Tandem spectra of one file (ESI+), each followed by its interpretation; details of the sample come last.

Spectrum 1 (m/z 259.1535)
55.0546(0.47) = C4H7+ / 67.0545(1.00) = C5H7+ loss of C8H16O5 / 79.0558(0.95) / 81.0689(0.86) = C6H9+ loss of C7H14O5 / 93.0684(0.97) = C7H9+ loss of C6H14O5 / 95.0845(0.81) = C7H11+ loss of C6H12O5 / 107.0830(0.69) / 121.1001(0.95) / 131.0832(0.42) / 135.1191(0.42)
Assignment: Ion formula probably C13H23O5+. Eluted at 16.0 min.

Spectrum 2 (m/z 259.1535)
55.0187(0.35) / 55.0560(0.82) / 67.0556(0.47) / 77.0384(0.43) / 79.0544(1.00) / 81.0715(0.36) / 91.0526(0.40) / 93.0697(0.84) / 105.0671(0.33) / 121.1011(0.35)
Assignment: Fragments with one fitting formula: 93.0697 C7H9+, 79.0544 C6H7+, 77.0384 C6H5+, 55.0187 C3H3O+. Formula: undetermined. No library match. Eluted at 16.0 min.

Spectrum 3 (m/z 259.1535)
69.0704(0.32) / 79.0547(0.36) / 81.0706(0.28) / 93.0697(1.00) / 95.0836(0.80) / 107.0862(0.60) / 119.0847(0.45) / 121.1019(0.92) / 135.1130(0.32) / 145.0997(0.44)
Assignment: Tentative formulas, best first: C13H23O5+, score 0.58; C14H19N4O+, score 0.25. If right, neutral C13H22O5, [M+H]+. If C13H23O5+: fragment formulas: 119.0847 C9H11+, 107.0862 C8H11+, 95.0836 C7H11+, 93.0697 C7H9+, 81.0706 C6H9+, 79.0547 C6H7+, 69.0704 C5H9+. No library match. Eluted at 16.1 min.

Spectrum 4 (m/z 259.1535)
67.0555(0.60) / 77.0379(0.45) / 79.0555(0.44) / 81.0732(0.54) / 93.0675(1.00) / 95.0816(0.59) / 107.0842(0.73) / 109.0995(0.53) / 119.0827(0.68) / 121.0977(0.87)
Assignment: Formula: undetermined. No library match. Eluted at 16.1 min.

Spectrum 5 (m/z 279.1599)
85.0643(0.09) = C5H9O+ loss of C11H14O3 / 173.1300(0.09) = C13H17+ loss of C3H6O4 / 175.0749(0.09) = C11H11O2+ loss of C5H12O2 / 187.0746(0.09) / 201.1243(0.13) / 203.1067(0.16) = C13H15O2+ loss of C3H8O2 / 219.1351(0.10) = C14H19O2+ loss of C2H4O2 / 229.1204(1.00) = C15H17O2+ loss of CH6O2 / 230.1233(0.16) / 247.1331(0.17) = C15H19O3+ loss of CH4O
Assignment: Ion C16H23O4+, likely [M+H]+ of C16H22O4; structure open. Eluted at 16.3 min.

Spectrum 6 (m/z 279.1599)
91.0534(0.37) = C7H7+ loss of C9H16O4 / 105.0706(0.36) = C8H9+ loss of C8H14O4 / 117.0697(0.29) = C9H9+ loss of C7H14O4 / 119.0843(0.55) = C9H11+ loss of C7H12O4 / 131.0837(0.38) / 159.0775(0.31) / 173.1262(0.31) / 201.1240(0.40) / 203.1064(0.30) = C13H15O2+ loss of C3H8O2 / 229.1217(1.00) = C15H17O2+ loss of CH6O2
Assignment: Ion C16H23O4+, likely [M+H]+ of C16H22O4; structure open. Eluted at 16.3 min.

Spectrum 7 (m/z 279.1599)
67.0546(0.76) = C5H7+ / 79.0551(0.41) = C6H7+ / 91.0547(1.00) = C7H7+ loss of C9H16O4 / 93.0691(0.40) = C7H9+ loss of C9H14O4 / 105.0693(0.86) = C8H9+ loss of C8H14O4 / 107.0846(0.38) = C8H11+ loss of C8H12O4 / 117.0681(0.57) = C9H9+ loss of C7H14O4 / 119.0848(0.56) = C9H11+ loss of C7H12O4 / 129.0679(0.45) / 131.0844(0.63)
Assignment: Ion C16H23O4+, likely [M+H]+ of C16H22O4; structure open. Eluted at 16.3 min.

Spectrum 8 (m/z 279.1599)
119.0845(0.14) = C9H11+ loss of C7H12O4 / 121.0992(0.18) / 173.1306(0.19) = C13H17+ loss of C3H6O4 / 187.0767(0.20) / 201.1243(0.13) / 203.1083(0.19) / 219.1396(0.13) / 229.1207(1.00) = C15H17O2+ loss of CH6O2 / 230.1255(0.16) / 247.1323(0.28) = C15H19O3+ loss of CH4O
Assignment: Ion C16H23O4+, likely [M+H]+ of C16H22O4; structure open. Eluted at 16.4 min.

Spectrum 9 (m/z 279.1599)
67.0528(0.71) = C5H7+ / 93.0701(0.60) = C7H9+ loss of C9H14O4 / 105.0704(0.75) = C8H9+ loss of C8H14O4 / 107.0848(0.76) = C8H11+ loss of C8H12O4 / 119.0832(1.00) / 131.0843(1.00) / 145.0974(0.63) / 159.0794(0.53) = C11H11O+ loss of C5H12O3 / 187.0724(0.54) / 229.1190(0.62) = C15H17O2+ loss of CH6O2
Assignment: Ion C16H23O4+, likely [M+H]+ of C16H22O4; structure open. Eluted at 16.4 min.

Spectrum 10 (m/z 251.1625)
81.0703(0.31) = C6H9+ loss of C9H14O3 / 95.0851(0.36) = C7H11+ loss of C8H12O3 / 105.0710(0.43) / 119.0847(0.48) = C9H11+ loss of C6H12O3 / 121.1017(0.45) / 133.1003(0.40) / 147.1143(0.39) / 159.1143(1.00) / 187.1483(0.32) = C14H19+ loss of CH2O2 + H2O / 233.1514(0.41) = C15H21O2+ loss of H2O
Assignment: Ion C15H23O3+, likely [M+H]+ of C15H22O3; structure open. Eluted at 16.5 min.

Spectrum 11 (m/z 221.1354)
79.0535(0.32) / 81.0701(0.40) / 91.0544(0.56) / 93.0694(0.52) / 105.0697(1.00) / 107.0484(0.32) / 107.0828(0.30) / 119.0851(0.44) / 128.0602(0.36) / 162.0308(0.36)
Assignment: Fragments with one fitting formula: 119.0851 C9H11+, 105.0697 C8H9+, 91.0544 C7H7+, 81.0701 C6H9+. Tentative formulas, best first: C14H21S+, score 0.28; C10H21O5+, score 0.09. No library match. Eluted at 16.6 min.

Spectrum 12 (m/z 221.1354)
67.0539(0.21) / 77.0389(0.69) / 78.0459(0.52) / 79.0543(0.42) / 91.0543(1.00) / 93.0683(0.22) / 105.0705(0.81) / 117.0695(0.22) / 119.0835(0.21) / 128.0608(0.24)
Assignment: Fragments with one fitting formula: 117.0695 C9H9+, 91.0543 C7H7+, 79.0543 C6H7+, 77.0389 C6H5+, 67.0539 C5H7+. Tentative formulas, best first: C14H21S+, score 0.42; C10H21O5+, score 0.17. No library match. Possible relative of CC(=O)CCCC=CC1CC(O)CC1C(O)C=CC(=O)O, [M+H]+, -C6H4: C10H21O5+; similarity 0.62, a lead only. Eluted at 16.6 min.

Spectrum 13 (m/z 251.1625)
109.0643(0.48) = C7H9O+ loss of C8H14O2 / 110.0682(0.37) / 133.0996(0.44) / 145.0991(0.45) / 147.1158(0.45) = C11H15+ loss of C4H8O3 / 157.1000(0.37) = C12H13+ loss of C3H10O3 / 175.1103(0.47) = C12H15O+ loss of C3H8O2 / 186.1338(1.00) / 214.1298(0.49) / 232.1412(0.76)
Assignment: Ion formula C15H23O3+; adduct and structure open. Eluted at 16.8 min.

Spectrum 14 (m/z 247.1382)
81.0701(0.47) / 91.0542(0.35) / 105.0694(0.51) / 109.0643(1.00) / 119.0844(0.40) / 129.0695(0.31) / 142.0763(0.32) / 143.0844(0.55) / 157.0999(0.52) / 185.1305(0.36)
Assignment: Fragments with one fitting formula: 81.0701 C6H9+. Formula: undetermined. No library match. Eluted at 16.8 min.

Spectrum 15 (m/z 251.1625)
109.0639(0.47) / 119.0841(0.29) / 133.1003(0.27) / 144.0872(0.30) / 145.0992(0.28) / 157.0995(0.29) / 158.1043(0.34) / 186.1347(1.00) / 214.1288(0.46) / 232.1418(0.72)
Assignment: Ion formula C15H23O3+; adduct and structure open. Some main peaks are unassigned, so the spectrum may be mixed. Eluted at 16.9 min.

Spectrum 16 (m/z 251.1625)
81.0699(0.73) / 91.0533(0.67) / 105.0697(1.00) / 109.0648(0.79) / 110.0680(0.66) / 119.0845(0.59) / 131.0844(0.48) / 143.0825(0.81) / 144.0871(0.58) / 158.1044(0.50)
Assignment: Ion C15H23O3+, likely [M+H]+ of C15H22O3; structure open. Some main peaks are unassigned, so the spectrum may be mixed. Eluted at 16.9 min.

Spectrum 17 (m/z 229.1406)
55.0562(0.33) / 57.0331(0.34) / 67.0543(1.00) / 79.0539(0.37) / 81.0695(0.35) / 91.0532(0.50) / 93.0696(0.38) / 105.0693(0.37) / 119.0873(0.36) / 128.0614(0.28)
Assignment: Formula: undetermined. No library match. Eluted at 17.0 min.

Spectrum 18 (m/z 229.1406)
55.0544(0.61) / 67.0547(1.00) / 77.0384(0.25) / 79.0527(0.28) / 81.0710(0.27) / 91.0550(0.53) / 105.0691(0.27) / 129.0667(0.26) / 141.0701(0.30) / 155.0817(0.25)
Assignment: Tentative formulas, best first: C12H21O4+, score 0.14. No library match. Eluted at 17.0 min.

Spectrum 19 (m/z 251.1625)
81.0701(0.73) = C6H9+ loss of C9H14O3 / 107.0855(0.59) = C8H11+ loss of C7H12O3 / 109.0642(0.66) = C7H9O+ loss of C8H14O2 / 119.0842(0.89) = C9H11+ loss of C6H12O3 / 133.0989(0.73) / 145.0999(0.65) / 158.1033(0.60) / 186.1348(1.00) / 214.1287(0.62) / 232.1425(0.69)
Assignment: Ion C15H23O3+, likely [M+H]+ of C15H22O3; structure open. Eluted at 17.0 min.
Structure candidates for C15H22O3 [M+H]+, most likely first: 0.24 Carabrone, C=C1C(=O)OC2CC3(C)C(CCC(C)O)C3CC12; 0.76 something else

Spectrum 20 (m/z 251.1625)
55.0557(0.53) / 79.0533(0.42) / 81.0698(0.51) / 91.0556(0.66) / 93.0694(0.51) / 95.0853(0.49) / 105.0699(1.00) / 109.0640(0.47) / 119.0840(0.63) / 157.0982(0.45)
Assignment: Ion C15H23O3+, likely [M+H]+ of C15H22O3; structure open. Eluted at 17.0 min.

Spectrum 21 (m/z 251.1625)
81.0696(0.77) = C6H9+ loss of C9H14O3 / 105.0701(0.45) = C8H9+ loss of C7H14O3 / 109.0632(0.69) = C7H9O+ loss of C8H14O2 / 110.0672(0.41) / 119.0834(0.48) / 157.0995(0.42) = C12H13+ loss of C3H10O3 / 158.1034(0.48) / 186.1340(1.00) / 214.1293(0.56) / 232.1408(0.54)
Assignment: Ion formula C15H23O3+; adduct and structure open. Eluted at 17.1 min.

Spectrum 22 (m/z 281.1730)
55.0545(0.65) = C4H7+ / 85.0643(0.80) = C5H9O+ loss of C11H16O3 / 93.0693(1.00) = C7H9+ loss of C9H16O4 / 95.0829(0.68) / 99.0445(0.70) = C5H7O2+ loss of C11H18O2 / 105.0702(0.76) = C8H9+ loss of C8H16O4 / 109.0646(0.83) = C7H9O+ loss of C9H16O3 / 119.0847(0.83) = C9H11+ loss of C7H14O4 / 143.0832(0.71) / 145.0993(0.60)
Assignment: Ion C16H25O4+, likely [M+H]+ of C16H24O4; structure open. Eluted at 17.2 min.

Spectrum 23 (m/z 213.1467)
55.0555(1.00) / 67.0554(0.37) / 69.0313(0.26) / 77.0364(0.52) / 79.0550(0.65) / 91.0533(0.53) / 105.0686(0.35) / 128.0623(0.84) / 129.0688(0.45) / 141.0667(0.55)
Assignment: Ion formula probably C12H21O3+. Eluted at 17.3 min.

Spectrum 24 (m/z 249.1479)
81.0700(0.50) = C6H9+ loss of C9H12O3 / 105.0687(0.38) = C8H9+ loss of C7H12O3 / 109.0646(0.42) = C7H9O+ loss of C8H12O2 / 151.0732(0.47) = C9H11O2+ loss of C6H10O / 157.0998(0.44) = C12H13+ loss of C3H8O3 / 177.0903(0.51) = C11H13O2+ loss of C4H8O / 185.1308(0.54) = C14H17+ loss of CH2O2 + H2O / 187.1458(0.56) = C14H19+ loss of CH2O3 / 215.1407(0.46) / 233.1523(1.00)
Assignment: Ion formula C15H21O3+; adduct and structure open. Eluted at 17.3 min.

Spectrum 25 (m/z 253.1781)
67.0554(0.47) = C5H7+ loss of C10H18O3 / 79.0548(0.51) = C6H7+ loss of C9H18O3 / 81.0699(0.82) = C6H9+ loss of C9H16O3 / 91.0538(0.58) = C7H7+ loss of C8H18O3 / 93.0706(0.49) = C7H9+ loss of C8H16O3 / 95.0837(0.69) = C7H11+ loss of C8H14O3 / 105.0697(0.99) = C8H9+ loss of C7H16O3 / 107.0841(0.57) = C8H11+ loss of C7H14O3 / 119.0832(1.00) / 133.0996(0.51)
Assignment: Ion C15H25O3+, likely [M+H]+ of C15H24O3; structure open. Eluted at 17.3 min.

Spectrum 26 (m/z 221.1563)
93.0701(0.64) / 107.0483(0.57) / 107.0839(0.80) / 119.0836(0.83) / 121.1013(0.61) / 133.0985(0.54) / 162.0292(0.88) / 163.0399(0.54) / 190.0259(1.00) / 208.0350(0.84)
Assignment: Formula: undetermined. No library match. Eluted at 17.4 min.

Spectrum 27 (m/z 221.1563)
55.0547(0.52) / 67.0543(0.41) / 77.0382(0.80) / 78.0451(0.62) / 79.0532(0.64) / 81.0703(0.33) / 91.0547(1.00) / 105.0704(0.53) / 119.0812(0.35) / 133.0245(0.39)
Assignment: Tentative formulas, best first: C11H25O2S+, score 0.29. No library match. Eluted at 17.4 min.

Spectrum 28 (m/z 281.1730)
55.0536(1.00) = C4H7+ / 67.0539(0.52) = C5H7+ / 77.0393(0.50) = C6H5+ / 79.0551(0.52) = C6H7+ / 91.0538(1.00) = C7H7+ loss of C9H18O4 / 93.0690(0.67) = C7H9+ loss of C9H16O4 / 105.0691(0.73) = C8H9+ loss of C8H16O4 / 109.0652(0.54) = C7H9O+ loss of C9H16O3 / 117.0691(0.36) = C9H9+ loss of C7H16O4 / 119.0842(0.50) = C9H11+ loss of C7H14O4
Assignment: Ion C16H25O4+, likely [M+H]+ of C16H24O4; structure open. A better scan would help confirm this. Eluted at 17.4 min.
Structure candidates for C16H24O4 [M+H]+, most likely first: 0.10 CC1CCCC=CC2CC(O)CC2C(O)C=CC(=O)O1; 0.90 something else

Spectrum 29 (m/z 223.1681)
77.0397(0.36) = C6H5+ loss of C8H18O2 / 78.0454(0.46) / 79.0550(0.41) = C6H7+ loss of C8H16O2 / 81.0686(0.36) = C6H9+ loss of C8H14O2 / 91.0541(0.33) = C7H7+ loss of C7H16O2 / 105.0682(0.35) = C8H9+ loss of C6H14O2 / 107.0478(0.45) = C7H7O+ loss of C7H16O / 134.0338(0.29) / 162.0307(1.00) / 207.0274(0.35)
Assignment: Ion formula probably C14H23O2+. Eluted at 17.5 min.
Structure candidates for C14H22O2 [M+H]+, most likely first: 0.27 Rishitin, C=C(C)C1CCC2=C(C1)C(C)C(O)C(O)C2; 0.04 7-(3-oxobutyl)-2-propan-2-ylbicyclo[4.1.0]heptan-3-one, CC(=O)CCC1C2CCC(=O)C(C(C)C)C12; 0.04 4,12-dimethyl-13-oxabicyclo[10.1.0]tridec-8-en-6-one, CC1CCC2OC2(C)CCC=CCC(=O)C1; 0.65 something else

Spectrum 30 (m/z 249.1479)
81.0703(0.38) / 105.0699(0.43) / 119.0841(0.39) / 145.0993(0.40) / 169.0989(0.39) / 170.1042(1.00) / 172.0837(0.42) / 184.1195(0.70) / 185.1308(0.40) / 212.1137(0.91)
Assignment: Ion C15H21O3+, likely [M+H]+ of C15H20O3; structure open. Some main peaks are unassigned, so the spectrum may be mixed. Eluted at 17.5 min.

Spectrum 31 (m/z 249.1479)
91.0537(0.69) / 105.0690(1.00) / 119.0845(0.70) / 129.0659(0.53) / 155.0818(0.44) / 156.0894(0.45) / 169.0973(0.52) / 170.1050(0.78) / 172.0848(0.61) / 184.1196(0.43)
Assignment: Ion formula C15H21O3+; adduct and structure open. Some main peaks are unassigned, so the spectrum may be mixed. Eluted at 17.5 min.

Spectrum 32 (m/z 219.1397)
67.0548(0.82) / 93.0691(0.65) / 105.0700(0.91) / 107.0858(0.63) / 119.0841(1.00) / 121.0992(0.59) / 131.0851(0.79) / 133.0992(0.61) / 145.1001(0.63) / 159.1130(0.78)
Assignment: Fragments with one fitting formula: 107.0858 C8H11+, 105.0700 C8H9+, 67.0548 C5H7+. Tentative formulas, best first: C11H23O2S+, score 0.31. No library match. Eluted at 17.6 min.

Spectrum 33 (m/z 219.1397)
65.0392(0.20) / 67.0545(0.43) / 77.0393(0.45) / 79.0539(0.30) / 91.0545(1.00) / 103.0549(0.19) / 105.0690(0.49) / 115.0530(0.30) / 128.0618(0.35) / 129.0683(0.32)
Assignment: Fragments with one fitting formula: 91.0545 C7H7+, 79.0539 C6H7+, 67.0545 C5H7+, 65.0392 C5H5+. Tentative formulas, best first: C11H23O2S+, score 0.32. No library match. Eluted at 17.6 min.

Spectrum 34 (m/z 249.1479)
105.0692(0.64) = C8H9+ loss of C7H12O3 / 117.0694(0.43) = C9H9+ loss of C6H12O3 / 119.0839(0.50) = C9H11+ loss of C6H10O3 / 145.0995(0.52) / 156.0889(0.53) / 157.0977(0.43) / 169.0968(0.70) / 170.1035(0.67) / 184.1198(1.00) / 212.1137(0.64)
Assignment: Ion C15H21O3+, likely [M+H]+ of C15H20O3; structure open. Eluted at 17.6 min.

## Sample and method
Species: Sarcandra hainanensis
MS platform: 6520B Q-TOF LC/MS
Material: plant extract
Study: UPLC-MS/MS data of Sarcandra hainanensis extract
